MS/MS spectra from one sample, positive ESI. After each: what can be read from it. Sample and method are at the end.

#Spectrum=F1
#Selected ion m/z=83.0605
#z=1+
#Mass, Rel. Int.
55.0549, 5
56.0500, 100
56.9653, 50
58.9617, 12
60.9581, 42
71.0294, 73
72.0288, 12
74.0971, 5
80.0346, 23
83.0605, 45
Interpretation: Ion formula C4H7N2+; adduct and structure open. This scan alone may not settle the call. Some main peaks are unassigned, so the spectrum may be mixed. It comes off at 4.4 min.

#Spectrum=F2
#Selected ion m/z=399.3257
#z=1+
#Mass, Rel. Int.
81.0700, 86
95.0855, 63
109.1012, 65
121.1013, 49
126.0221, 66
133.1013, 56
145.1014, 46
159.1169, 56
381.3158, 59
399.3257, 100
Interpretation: Ion formula C27H43O2+; adduct and structure open. Likely class: Steroids and steroid derivatives. This scan alone may not settle the call. It comes off at 4.5 min.
Annotated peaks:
  m/z 81.0700 C6H9+
  m/z 95.0855 C7H11+
  m/z 109.1012 C8H13+
  m/z 121.1013 C9H13+
  m/z 133.1013 C10H13+
  m/z 145.1014 C11H13+
  m/z 159.1169 C12H15+
  m/z 381.3158 C27H41O+
  m/z 399.3257 C27H43O2+ (precursor)
Ranked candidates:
  CC(C=O)CCCC(C)C1CCC2C3=CCC4CC(=O)CCC4(C)C3CCC21C as [M+H]+ 0.14
  24-keto-25dehydrocholesterol, C=C(C)C(=O)CCC(C)C1CCC2C3CC=C4CC(O)CCC4(C)C3CCC12C as [M+H]+ 0.07
  CC(C(=O)CCC(C)C)=C1CCC2C3CC=C4CC(O)CCC4(C)C3CCC12C as [M+H]+ 0.07
  CC(=O)CCCC=C(C)C1CCC2C3CC=C4CC(O)CCC4(C)C3CCC12C as [M+H]+ 0.06
  Secalciferol, C=C1CCC(O)CC1=CC=C1CCCC2(C)C1CCC2C(C)CCC(O)C(C)(C)O as [M+H-H2O]+ 0.03
  none of these 0.63

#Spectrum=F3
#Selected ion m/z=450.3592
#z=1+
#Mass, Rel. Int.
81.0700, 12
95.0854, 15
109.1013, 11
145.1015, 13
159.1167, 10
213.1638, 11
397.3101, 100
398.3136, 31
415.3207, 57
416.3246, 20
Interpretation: C27H48NO4+; most likely C27H44O4 as [M+NH4]+. No structure assigned. Likely class: Steroids and steroid derivatives. It comes off at 4.5 min.
Annotated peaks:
  m/z 81.0700 C6H9+
  m/z 95.0854 C7H11+
  m/z 109.1013 C8H13+
  m/z 145.1015 C11H13+
  m/z 159.1167 C12H15+
  m/z 213.1638 C16H21+
  m/z 397.3101 C27H41O2+
  m/z 415.3207 C27H43O3+
Ranked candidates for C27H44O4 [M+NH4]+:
  3beta,7alpha-Dihydroxy-5-cholestenoate, CC(CCCC(C)C1CCC2C3C(O)C=C4CC(O)CCC4(C)C3CCC12C)C(=O)O 0.17
  CC(CCCC(C)C1CCC2C3=CCC4CC(O)CCC4(C)C3CC(O)C21C)C(=O)O (in silico) 0.03
  none of these 0.80

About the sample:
Organism: Mus musculus
Instrument: Q-Exactive
Preparation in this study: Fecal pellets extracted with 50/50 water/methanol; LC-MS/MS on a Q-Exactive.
Run details: medium: high-fat diet; material: feces; treatment: room air control; genotype: LDLR knockout; cage: 3; extract: 50/50 water/methanol; setting: On counter; dose: 8 weeks; latitude and longitude as deposited: 32.84 N, 117.26 W; time: collection 5
Study: Mouse Fecal Metabolites
